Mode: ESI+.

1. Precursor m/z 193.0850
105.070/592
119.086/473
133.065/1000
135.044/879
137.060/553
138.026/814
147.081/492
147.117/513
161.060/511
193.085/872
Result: Composition C11H13O3+; not identified further. This scan alone may not settle the call. Confidence 0.96. It comes off at 84 s.
Annotated peaks: 105.070 = C8H9+ (C3H4O3 lost); 119.086 = C9H11+ (C2H2O3 lost); 133.065 = C9H9O+ (C2H4O2 lost); 135.044 = C8H7O2+ (C3H6O lost); 137.060 = C8H9O2+ (C3H4O lost); 147.081 = C10H11O+ (CH2O2 lost); 161.060 = C10H9O2+ (CH4O lost); 193.085 = C11H13O3+ (precursor)

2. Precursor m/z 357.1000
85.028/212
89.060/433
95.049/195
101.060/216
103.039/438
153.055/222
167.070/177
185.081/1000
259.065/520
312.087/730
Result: Small ions: 153.055 C8H9O3+, 103.039 C4H7O3+, 101.060 C5H9O2+, 95.049 C6H7O+, 89.060 C4H9O2+, 85.028 C4H5O2+. Commonly read as 89.060 (polyethylene glycol unit), though other structures fit. No formula scored well. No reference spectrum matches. It comes off at 111 s.

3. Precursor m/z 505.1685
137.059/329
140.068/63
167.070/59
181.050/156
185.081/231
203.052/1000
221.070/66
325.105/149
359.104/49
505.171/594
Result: [M+Na]+ of C23H30O11; probably Hovetrichoside A, COc1cc(C(CO)C(OC2OC(CO)C(O)C(O)C2O)c2ccc(O)c(OC)c2)ccc1O or a near isomer. Confidence 0.73. It comes off at 104 s.
Annotated peaks: 137.059 = C8H9O2+; 167.070 = C9H11O3+; 181.050 = C9H9O4+; 185.081 = C9H13O4+; 203.052 = C6H12NaO6+; 325.105 = C17H18NaO5+; 505.171 = C23H30NaO11+ (precursor)
Structure candidates for C23H30O11 [M+Na]+, most likely first: 0.28 Hovetrichoside A, COc1cc(C(CO)C(OC2OC(CO)C(O)C(O)C2O)c2ccc(O)c(OC)c2)ccc1O; 0.72 none of these

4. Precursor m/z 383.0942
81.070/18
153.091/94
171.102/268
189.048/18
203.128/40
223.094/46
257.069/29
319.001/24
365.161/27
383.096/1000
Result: Ion formula probably C15H20NaO10+. Another ion of the same compound would help confirm this. Confidence 0.68. It comes off at 94 s.
Annotated peaks: 81.070 = C6H9+; 153.091 = C9H13O2+; 171.102 = C9H15O3+; 223.094 = C10H16NaO4+; 383.096 = C15H20NaO10+ (precursor)

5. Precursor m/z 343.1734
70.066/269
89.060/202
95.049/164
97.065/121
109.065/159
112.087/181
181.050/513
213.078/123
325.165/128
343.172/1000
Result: Small ions: 112.087 C5H10N3+, 109.065 C7H9O+, 97.065 C6H9O+, 95.049 C6H7O+, 89.060 C4H9O2+, 70.066 C4H8N+. Commonly read as 89.060 (polyethylene glycol unit), 70.066 (proline immonium), though other structures fit. No formula scored well. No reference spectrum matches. It comes off at 115 s.

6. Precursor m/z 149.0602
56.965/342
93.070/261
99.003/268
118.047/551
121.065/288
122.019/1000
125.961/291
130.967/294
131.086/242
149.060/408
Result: Ion formula probably C9H9O2+. This scan alone may not settle the call. Some main peaks are unassigned, so the spectrum may be mixed. It comes off at 58 s.

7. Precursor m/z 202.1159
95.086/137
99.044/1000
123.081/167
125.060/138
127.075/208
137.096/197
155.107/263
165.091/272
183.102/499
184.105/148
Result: Likely formula C10H16O4 ([M+H]+, ion C10H17O4+). The selected precursor is its M+1 isotope peak. Confidence 0.83. It comes off at 91 s.

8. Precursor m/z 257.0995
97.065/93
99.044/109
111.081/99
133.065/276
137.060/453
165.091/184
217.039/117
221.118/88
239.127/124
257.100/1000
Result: Ion formula probably C10H18NaO6+. Another ion of the same compound would help confirm this. Confidence 0.82. It comes off at 107 s.
Annotated peaks: 97.065 = C6H9O+; 99.044 = C5H7O2+; 111.081 = C7H11O+; 133.065 = C9H9O+; 137.060 = C8H9O2+; 165.091 = C10H13O2+ (H5NaO4 lost); 257.100 = C10H18NaO6+ (precursor)

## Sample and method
Organism or sample type: Homo sapiens
MS platform: Q Exactive
Run details: material: nasal cavity; extract: ethanol-water (9:1); method: C18 positive ESI, Q Exactive; clinical group: healthy
Project: Amerindians UrbanizationGradient
MassIVE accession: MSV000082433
